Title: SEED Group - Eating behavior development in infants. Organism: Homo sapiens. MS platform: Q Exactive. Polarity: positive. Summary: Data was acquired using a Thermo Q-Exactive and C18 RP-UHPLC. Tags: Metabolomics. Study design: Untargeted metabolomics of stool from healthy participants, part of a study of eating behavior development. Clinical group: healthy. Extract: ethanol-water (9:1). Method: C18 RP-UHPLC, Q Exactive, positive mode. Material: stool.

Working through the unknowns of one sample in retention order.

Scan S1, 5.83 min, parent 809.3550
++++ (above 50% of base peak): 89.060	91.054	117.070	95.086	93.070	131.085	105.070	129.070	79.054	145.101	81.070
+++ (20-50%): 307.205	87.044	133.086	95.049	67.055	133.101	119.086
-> Low-mass fragments fit 145.101 C11H13+, 131.085 C10H11+, 129.070 C10H9+, 119.086 C9H11+, 117.070 C9H9+, 105.070 C8H9+, 95.086 C7H11+, 95.049 C6H7O+, 93.070 C7H9+, 91.054 C7H7+, 89.060 C4H9O2+, 87.044 C4H7O2+, 81.070 C6H9+, 79.054 C6H7+, 67.055 C5H7+. Commonly read as 91.054 (benzyl or tropylium), 89.060 (polyethylene glycol unit), though other structures fit. Formula: undetermined. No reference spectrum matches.

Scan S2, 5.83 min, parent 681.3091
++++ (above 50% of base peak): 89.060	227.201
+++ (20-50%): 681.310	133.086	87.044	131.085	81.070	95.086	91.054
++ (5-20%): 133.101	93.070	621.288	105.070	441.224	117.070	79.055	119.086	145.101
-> Mass differences fit C2H4O2 to 621.288. Low-mass fragments fit 145.101 C11H13+, 131.085 C10H11+, 119.086 C9H11+, 117.070 C9H9+, 105.070 C8H9+, 95.086 C7H11+, 93.070 C7H9+, 91.054 C7H7+, 89.060 C4H9O2+, 87.044 C4H7O2+, 81.070 C6H9+, 79.055 C6H7+. Commonly read as 91.054 (benzyl or tropylium), 89.060 (polyethylene glycol unit), though other structures fit. Formula candidates: C32H50NaO14+ 0.16. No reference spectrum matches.

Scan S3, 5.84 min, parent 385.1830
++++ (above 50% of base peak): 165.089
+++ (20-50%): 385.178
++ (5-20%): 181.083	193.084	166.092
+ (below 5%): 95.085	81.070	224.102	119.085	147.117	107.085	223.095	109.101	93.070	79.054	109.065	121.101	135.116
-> Formula candidates: C17H30NaO8+ 0.29. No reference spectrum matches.

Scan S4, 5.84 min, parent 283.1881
++++ (above 50% of base peak): 283.188 [C14H28NaO4+ (precursor)]
+++ (20-50%): 89.060	133.086
++ (5-20%): 195.138 [C12H19O2+]	109.101 [C8H13+]	57.070 [C4H9+]	95.086 [C7H11+]	149.133 [C11H17+]	83.086 [C6H11+]	81.070 [C6H9+]	69.070 [C5H9+]	121.101 [C9H13+]	107.085 [C8H11+]	135.117 [C10H15+]
+ (below 5%): 71.086 [C5H11+]	93.070 [C7H9+]	163.148 [C12H19+]	97.101 [C7H13+]
-> Likely formula C14H28O4 ([M+Na]+, ion C14H28NaO4+). Confidence 0.88.

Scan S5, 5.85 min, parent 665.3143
++++ (above 50% of base peak): 665.314 [C32H50NaO13+ (precursor)]	89.060 [C4H9O2+]	131.085 [C10H11+]	605.293 [C30H46NaO11+]	145.101 [C11H13+]	203.023	119.085 [C9H11+]
+++ (20-50%): 91.054 [C7H7+]	425.230 [C24H34NaO5+]	117.070 [C9H9+]	105.070 [C8H9+]	93.070 [C7H9+]	81.070 [C6H9+]	133.101	171.117 [C13H15+]	95.086 [C7H11+]	79.054 [C6H7+]	133.086
-> Likely formula C32H50O13 ([M+Na]+, ion C32H50NaO13+). Another ion of the same compound would help confirm this. Confidence 0.76.

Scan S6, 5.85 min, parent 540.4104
++++ (above 50% of base peak): 57.034 [C3H5O+]
+++ (20-50%): 157.122 [C9H17O2+]	59.050 [C3H7O+]
++ (5-20%): 99.080 [C6H11O+]	115.075 [C6H11O2+]	227.201 [C14H27O2+]	117.091 [C6H13O2+]	81.070 [C6H9+]	89.060 [C4H9O2+]	101.096 [C6H13O+]
+ (below 5%): 215.164 [C12H23O3+]	447.347	87.044	97.065	133.086	175.133	199.170
-> Likely formula C27H54O9 ([M+NH4]+, ion C27H58NO9+). Class: Organooxygen compounds. Confidence 0.88.
Ranked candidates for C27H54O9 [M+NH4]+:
  C=CCOCC(C)OCC(C)OCC(C)OCC(C)OCC(C)OCC(C)OCC(C)OCC(C)O (in silico) (0.19)
  C=CCOC(C)COC(C)COC(C)COC(C)COC(C)COC(C)COC(C)COC(C)CO (in silico) (0.03)
  something else (0.78)

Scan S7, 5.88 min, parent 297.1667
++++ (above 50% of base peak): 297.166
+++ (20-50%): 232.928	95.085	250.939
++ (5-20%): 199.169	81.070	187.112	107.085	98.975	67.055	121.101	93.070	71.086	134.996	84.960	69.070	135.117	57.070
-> Reads as inorganic or metal-containing ion. This scan alone may not settle the call. Confidence 0.78.

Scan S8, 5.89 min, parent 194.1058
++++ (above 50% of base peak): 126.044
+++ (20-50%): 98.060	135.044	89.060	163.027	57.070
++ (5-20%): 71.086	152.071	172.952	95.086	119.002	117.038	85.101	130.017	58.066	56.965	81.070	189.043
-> Mass differences fit C5H8 to 126.044. Low-mass fragments fit 152.071 C8H10NO2+, 85.101 C6H13+, 71.086 C5H11+, 58.066 C3H8N+, 57.070 C4H9+. Formula: undetermined. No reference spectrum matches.
